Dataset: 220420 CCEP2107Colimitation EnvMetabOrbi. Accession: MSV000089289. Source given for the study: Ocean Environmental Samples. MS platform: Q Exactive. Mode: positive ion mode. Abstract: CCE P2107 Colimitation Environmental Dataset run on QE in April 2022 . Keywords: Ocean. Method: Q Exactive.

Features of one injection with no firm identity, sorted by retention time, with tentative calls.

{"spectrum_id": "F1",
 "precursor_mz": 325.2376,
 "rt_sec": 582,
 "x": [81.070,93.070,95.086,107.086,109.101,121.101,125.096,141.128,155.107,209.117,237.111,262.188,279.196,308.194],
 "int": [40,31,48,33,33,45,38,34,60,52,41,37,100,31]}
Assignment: Ion C19H33O4+, likely [M+H]+ of C19H32O4; structure open.
Fragment ions: m/z 81.070 C6H9+; m/z 93.070 C7H9+; m/z 95.086 C7H11+; m/z 107.086 C8H11+; m/z 109.101 C8H13+; m/z 121.101 C9H13+; m/z 125.096 C8H13O+; m/z 141.128 C9H17O+ (loss of C10H16O3); m/z 155.107 C9H15O2+ (loss of C10H18O2); m/z 209.117 C12H17O3+ (loss of C7H16O); m/z 279.196 C17H27O3+ (loss of C2H6O)

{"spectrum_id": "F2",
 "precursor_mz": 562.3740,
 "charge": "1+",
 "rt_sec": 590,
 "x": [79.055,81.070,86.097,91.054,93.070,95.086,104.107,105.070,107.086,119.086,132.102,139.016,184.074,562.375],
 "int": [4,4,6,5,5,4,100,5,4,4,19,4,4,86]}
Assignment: [M+H]+ of C32H51NO7; a weak lead is LDGCC 22:6, CCC=CCC=CCC=CCC=CCC=CCC=CCCC(=O)OCC(O)COC(OCC[N+](C)(C)C)C(=O)[O-] or something close to it.
Structure candidates for C32H51NO7 [M+H]+, most likely first: LDGCC 22:6, CCC=CCC=CCC=CCC=CCC=CCC=CCCC(=O)OCC(O)COC(OCC[N+](C)(C)C)C(=O)[O-], p=0.64; CCC=CCC=CCC=CCC=CCC=CCC=CCCC(=O)OC(CO)COC(OCC[N+](C)(C)C)C(=O)[O-] (in silico), p=0.03; not listed, p=0.33
Fragment ions: m/z 81.070 C6H9+; m/z 86.097 C5H12N+; m/z 91.054 C7H7+; m/z 93.070 C7H9+; m/z 95.086 C7H11+; m/z 104.107 C5H14NO+; m/z 105.070 C8H9+; m/z 119.086 C9H11+; m/z 132.102 C6H14NO2+; m/z 562.375 precursor

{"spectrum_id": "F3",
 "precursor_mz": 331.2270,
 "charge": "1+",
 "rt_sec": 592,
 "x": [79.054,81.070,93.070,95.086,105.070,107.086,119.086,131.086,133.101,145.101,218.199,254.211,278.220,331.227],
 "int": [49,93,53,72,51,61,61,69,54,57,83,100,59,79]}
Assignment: Composition C21H31O3+; not identified further.
Fragment ions: m/z 79.054 C6H7+; m/z 81.070 C6H9+; m/z 93.070 C7H9+; m/z 95.086 C7H11+; m/z 105.070 C8H9+; m/z 107.086 C8H11+; m/z 119.086 C9H11+; m/z 131.086 C10H11+; m/z 133.101 C10H13+ (loss of C11H18O3); m/z 145.101 C11H13+ (loss of C10H18O3); m/z 331.227 precursor
